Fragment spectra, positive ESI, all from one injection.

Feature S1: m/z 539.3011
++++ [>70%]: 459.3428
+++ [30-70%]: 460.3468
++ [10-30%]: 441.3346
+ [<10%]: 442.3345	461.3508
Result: Ion C27H48NaO7S+, likely [M+Na]+ of C27H48O7S; structure open. Estimated probability 0.87. RT 5.0 min.
Annotated peaks: 441.3346: C27H46NaO3+ loss of H2O4S; 459.3428: C27H48NaO4+ loss of SO3

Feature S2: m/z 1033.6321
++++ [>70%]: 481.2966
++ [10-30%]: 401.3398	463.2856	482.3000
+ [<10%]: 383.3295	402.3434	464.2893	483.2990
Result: Best ion formula, uncertain: C54H97O14S2+. Estimated probability 0.83. RT 5.0 min.
Annotated peaks: 383.3295: C27H43O+; 401.3398: C27H45O2+

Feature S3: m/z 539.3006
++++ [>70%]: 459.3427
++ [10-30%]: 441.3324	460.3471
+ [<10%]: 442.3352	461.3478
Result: Ion C27H48NaO7S+, likely [M+Na]+ of C27H48O7S; structure open. Likely class: Steroids and steroid derivatives. Estimated probability 0.87. RT 5.2 min.
Annotated peaks: 441.3324: C27H46NaO3+ loss of H2O4S; 459.3427: C27H48NaO4+ loss of SO3

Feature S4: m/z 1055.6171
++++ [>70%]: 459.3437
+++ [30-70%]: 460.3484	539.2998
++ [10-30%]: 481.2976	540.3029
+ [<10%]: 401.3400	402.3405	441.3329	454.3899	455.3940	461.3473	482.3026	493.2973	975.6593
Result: Best ion formula, uncertain: C54H96NaO14S2+. Estimated probability 0.65. RT 5.2 min.
Annotated peaks: 455.3940: C28H55O2S+; 975.6593: C54H96NaO11S+ loss of SO3

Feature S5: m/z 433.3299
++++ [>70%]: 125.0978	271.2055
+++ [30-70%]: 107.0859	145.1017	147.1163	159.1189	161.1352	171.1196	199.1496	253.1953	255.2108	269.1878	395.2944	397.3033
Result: Ion formula C27H45O4+; adduct and structure open. RT 5.3 min.

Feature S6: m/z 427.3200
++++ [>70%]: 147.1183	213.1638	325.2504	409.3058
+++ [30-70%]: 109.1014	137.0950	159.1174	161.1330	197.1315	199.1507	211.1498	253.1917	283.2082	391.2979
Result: Ion formula C28H43O3+; adduct and structure open. This scan alone may not settle the call. Estimated probability 0.98. RT 5.3 min.
Annotated peaks: 109.1014: C8H13+; 137.0950: C9H13O+; 159.1174: C12H15+; 161.1330: C12H17+; 197.1315: C15H17+; 211.1498: C16H19+; 213.1638: C16H21+; 325.2504: C23H33O+; 391.2979: C28H39O+ loss of 2 H2O; 409.3058: C28H41O2+ loss of H2O

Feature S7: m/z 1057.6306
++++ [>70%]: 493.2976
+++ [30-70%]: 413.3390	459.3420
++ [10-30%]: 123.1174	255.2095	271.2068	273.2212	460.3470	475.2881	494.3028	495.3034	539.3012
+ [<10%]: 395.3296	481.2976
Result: Best ion formula, uncertain: C52H96N2NaO14P2+. This ion alone may not settle the call. Estimated probability 0.73. RT 5.4 min.
Annotated peaks: 123.1174: C9H15+; 273.2212: C19H29O+

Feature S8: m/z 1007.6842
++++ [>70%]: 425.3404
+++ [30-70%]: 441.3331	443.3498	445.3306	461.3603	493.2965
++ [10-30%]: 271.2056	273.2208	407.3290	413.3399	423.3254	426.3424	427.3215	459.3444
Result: A weak lead: LPC O-18:3, C26H50NO6P, [2M+H]+. This ion alone may not settle the call. Estimated probability 0.57. RT 5.5 min.
Annotated peaks: 273.2208: C19H29O+

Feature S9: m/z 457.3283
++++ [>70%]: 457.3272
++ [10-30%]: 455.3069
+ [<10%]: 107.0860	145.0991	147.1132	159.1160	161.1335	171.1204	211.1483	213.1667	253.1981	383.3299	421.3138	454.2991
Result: Ion formula C29H45O4+; adduct and structure open. This scan alone may not settle the call. RT 5.8 min.

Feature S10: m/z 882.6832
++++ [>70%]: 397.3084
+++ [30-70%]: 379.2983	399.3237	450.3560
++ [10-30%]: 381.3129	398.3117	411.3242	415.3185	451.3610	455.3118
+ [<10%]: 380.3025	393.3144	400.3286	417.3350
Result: Ion C54H92NO8+, likely [2M+NH4]+ of C27H44O4; structure open. Likely class: Steroids and steroid derivatives. This ion alone may not settle the call. Estimated probability 0.81. RT 6.0 min.
Annotated peaks: 379.2983: C27H39O+; 381.3129: C27H41O+; 393.3144: C28H41O+; 397.3084: C27H41O2+; 399.3237: C27H43O2+; 411.3242: C28H43O2+; 415.3185: C27H43O3+; 417.3350: C27H45O3+; 450.3560: C27H48NO4+; 455.3118: C29H43O4+

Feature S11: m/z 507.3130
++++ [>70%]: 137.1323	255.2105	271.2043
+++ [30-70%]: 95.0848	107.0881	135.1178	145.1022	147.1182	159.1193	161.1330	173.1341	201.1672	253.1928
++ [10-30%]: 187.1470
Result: Low-mass fragments fit 161.1330 C12H17+, 137.1323 C10H17+, 135.1178 C10H15+. No confident formula. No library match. RT 6.1 min.

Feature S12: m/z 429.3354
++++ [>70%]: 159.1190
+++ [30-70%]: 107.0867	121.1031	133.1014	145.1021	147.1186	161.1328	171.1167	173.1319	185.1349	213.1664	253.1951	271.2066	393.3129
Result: Best ion formula, uncertain: C28H45O3+. Estimated probability 0.80. RT 6.2 min.
Annotated peaks: 107.0867: C8H11+; 133.1014: C10H13+; 145.1021: C11H13+; 161.1328: C12H17+; 171.1167: C13H15+; 173.1319: C13H17+; 253.1951: C19H25+; 271.2066: C19H27O+; 393.3129: C28H41O+ loss of 2 H2O

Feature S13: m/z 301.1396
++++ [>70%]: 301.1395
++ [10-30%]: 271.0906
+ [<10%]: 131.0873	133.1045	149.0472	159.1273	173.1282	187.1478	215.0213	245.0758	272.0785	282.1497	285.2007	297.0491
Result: Best ion formula, uncertain: C16H22NaO4+. This scan alone may not settle the call. RT 6.3 min.

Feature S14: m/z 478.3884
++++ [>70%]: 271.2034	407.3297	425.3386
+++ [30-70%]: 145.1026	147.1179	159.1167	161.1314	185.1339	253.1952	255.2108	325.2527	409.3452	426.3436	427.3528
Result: Best ion formula, uncertain: C29H52NO4+. This ion alone may not settle the call. Estimated probability 0.80. RT 6.5 min.
Annotated peaks: 147.1179: C11H15+; 159.1167: C12H15+; 161.1314: C12H17+; 185.1339: C14H17+; 253.1952: C19H25+; 255.2108: C19H27+; 407.3297: C29H43O+ loss of H9NO3; 425.3386: C29H45O2+ loss of 2 H2O + NH3

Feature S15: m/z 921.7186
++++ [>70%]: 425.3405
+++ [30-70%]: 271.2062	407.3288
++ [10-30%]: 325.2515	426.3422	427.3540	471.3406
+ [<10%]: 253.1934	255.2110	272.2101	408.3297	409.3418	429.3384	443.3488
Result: Best ion formula, uncertain: C58H97O8+. This ion alone may not settle the call. Estimated probability 0.73. RT 6.5 min.
Annotated peaks: 253.1934: C19H25+; 255.2110: C19H27+; 271.2062: C19H27O+; 325.2515: C23H33O+; 407.3288: C29H43O+; 425.3405: C29H45O2+; 427.3540: C29H47O2+; 429.3384: C28H45O3+; 443.3488: C29H47O3+

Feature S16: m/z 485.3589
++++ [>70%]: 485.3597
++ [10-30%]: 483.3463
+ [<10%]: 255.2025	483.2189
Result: Best ion formula, uncertain: C29H50NaO4+. RT 6.5 min.

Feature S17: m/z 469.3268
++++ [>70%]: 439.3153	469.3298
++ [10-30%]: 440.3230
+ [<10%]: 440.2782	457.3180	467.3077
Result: Neutral losses: CH2O to 439.3153. Candidate ion formulas, none certain: C25H45N2O6+ (score 0.12, explains 71%). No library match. RT 6.7 min.

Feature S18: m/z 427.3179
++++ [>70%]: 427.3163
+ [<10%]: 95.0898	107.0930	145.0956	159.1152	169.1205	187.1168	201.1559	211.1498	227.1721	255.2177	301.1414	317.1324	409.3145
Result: Low-mass fragments fit 145.0956 C6H13N2O2+. No confident formula. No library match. RT 6.9 min.

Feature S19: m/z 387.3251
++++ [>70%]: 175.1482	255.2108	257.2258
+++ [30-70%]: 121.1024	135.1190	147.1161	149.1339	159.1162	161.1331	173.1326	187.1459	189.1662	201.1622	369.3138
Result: Best ion formula, uncertain: C26H43O2+. This ion alone may not settle the call. Estimated probability 0.65. RT 6.9 min.
Annotated peaks: 121.1024: C9H13+; 147.1161: C11H15+; 159.1162: C12H15+; 161.1331: C12H17+; 173.1326: C13H17+; 175.1482: C13H19+; 201.1622: C15H21+; 255.2108: C19H27+; 257.2258: C19H29+; 369.3138: C26H41O+ loss of H2O

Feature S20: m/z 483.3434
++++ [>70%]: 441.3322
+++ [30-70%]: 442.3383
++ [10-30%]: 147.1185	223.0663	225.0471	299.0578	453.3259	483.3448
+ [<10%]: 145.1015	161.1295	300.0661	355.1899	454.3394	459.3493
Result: Neutral losses: C2H2O to 441.3322. Low-mass fragments fit 145.1015 C11H13+. No confident formula. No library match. RT 7.0 min.

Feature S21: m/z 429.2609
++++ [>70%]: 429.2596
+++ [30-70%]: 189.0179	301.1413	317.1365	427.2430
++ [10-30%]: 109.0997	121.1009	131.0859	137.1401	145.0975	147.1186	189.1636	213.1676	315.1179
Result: Best ion formula, uncertain: C24H38NaO5+. This scan alone may not settle the call. Estimated probability 0.87. RT 7.2 min.
Annotated peaks: 121.1009: C9H13+; 131.0859: C10H11+; 189.1636: C14H21+; 301.1413: C16H22NaO4+; 315.1179: C16H20NaO5+; 317.1365: C16H22NaO5+; 429.2596: C24H38NaO5+ (precursor)

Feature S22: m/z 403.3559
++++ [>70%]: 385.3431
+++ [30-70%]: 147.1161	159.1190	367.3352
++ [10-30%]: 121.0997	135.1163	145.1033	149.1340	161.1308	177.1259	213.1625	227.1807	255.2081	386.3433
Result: Ion C27H47O2+, likely [M+H]+ of C27H46O2; structure open. Estimated probability 0.85. RT 7.3 min.
Ranked candidates for C27H46O2 [M+H]+: CC(C)CCCC(C)C1CCC2C3CC4OC45CC(O)CCC5(C)C3CCC12C (0.14); 4beta-hydroxy-cholesterol (LMST01010014), CC(C)CCCC(C)C1CCC2C3CC=C4C(O)C(O)CCC4(C)C3CCC12C (0.11); CC(C)CCCC(C)C1CCC2C3CC(O)C4(C)CC(O)CCC4=C3CCC12C (0.08); 5Alpha-Cholestan-3Beta-Ol-6-One, CC(C)CCCC(C)C1CCC2C3CC(=O)C4CC(O)CCC4(C)C3CCC12C (0.06); CC(C)CCCC(C)C1CCC2C3CC=C4CC(O)CCC4(C)C3C(O)CC12C (0.05); something else (0.56)
Annotated peaks: 121.0997: C9H13+; 135.1163: C10H15+; 147.1161: C11H15+; 161.1308: C12H17+; 177.1259: C12H17O+; 213.1625: C16H21+; 367.3352: C27H43+ loss of 2 H2O; 385.3431: C27H45O+ loss of H2O

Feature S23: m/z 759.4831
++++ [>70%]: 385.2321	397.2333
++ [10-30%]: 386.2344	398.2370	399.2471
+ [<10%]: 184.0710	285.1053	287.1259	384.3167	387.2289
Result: Best ion formula, uncertain: C39H74KN2NaO6P+. This ion alone may not settle the call. RT 7.8 min.

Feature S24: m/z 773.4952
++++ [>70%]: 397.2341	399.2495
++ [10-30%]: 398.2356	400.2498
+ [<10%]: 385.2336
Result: Best ion formula, uncertain: C46H70NaO8+. This ion alone may not settle the call. Estimated probability 0.68. RT 7.9 min.

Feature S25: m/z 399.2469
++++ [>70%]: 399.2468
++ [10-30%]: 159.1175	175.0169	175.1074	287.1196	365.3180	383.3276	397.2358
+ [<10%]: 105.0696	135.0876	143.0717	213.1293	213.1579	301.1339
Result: Best ion formula, uncertain: C18H40O7P+. This ion alone may not settle the call. RT 7.9 min.

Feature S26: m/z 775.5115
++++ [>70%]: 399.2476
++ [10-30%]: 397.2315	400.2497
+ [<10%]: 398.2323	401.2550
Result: Best ion formula, uncertain: C46H72NaO8+. Estimated probability 0.60. RT 7.9 min.
Annotated peaks: 397.2315: C23H34NaO4+; 399.2476: C23H36NaO4+

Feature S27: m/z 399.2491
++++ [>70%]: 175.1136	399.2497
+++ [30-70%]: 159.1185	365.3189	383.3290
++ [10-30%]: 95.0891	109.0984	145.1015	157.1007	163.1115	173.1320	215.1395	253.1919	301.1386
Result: Ion formula C18H40O7P+; adduct and structure open. This ion alone may not settle the call. Much of the strong signal is not assigned to this ion. RT 8.0 min.

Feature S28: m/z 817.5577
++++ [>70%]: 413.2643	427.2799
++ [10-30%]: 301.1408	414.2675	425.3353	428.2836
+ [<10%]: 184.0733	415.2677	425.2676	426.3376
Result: Best ion formula, uncertain: C47H79NO8P+. What was isolated is the M+1 isotope of that ion. Estimated probability 0.59. RT 8.2 min.

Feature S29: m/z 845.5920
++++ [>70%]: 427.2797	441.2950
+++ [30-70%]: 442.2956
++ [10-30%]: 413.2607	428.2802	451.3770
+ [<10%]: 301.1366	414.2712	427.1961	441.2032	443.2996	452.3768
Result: Best ion formula, uncertain: C46H85O13+. This ion alone may not settle the call. Estimated probability 0.81. RT 8.4 min.
Annotated peaks: 427.1961: C21H31O9+; 427.2797: C27H39O4+; 441.2950: C28H41O4+; 451.3770: C28H51O4+

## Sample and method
Source given for the study: animalia
Mass spectrometer: maXis
Preparation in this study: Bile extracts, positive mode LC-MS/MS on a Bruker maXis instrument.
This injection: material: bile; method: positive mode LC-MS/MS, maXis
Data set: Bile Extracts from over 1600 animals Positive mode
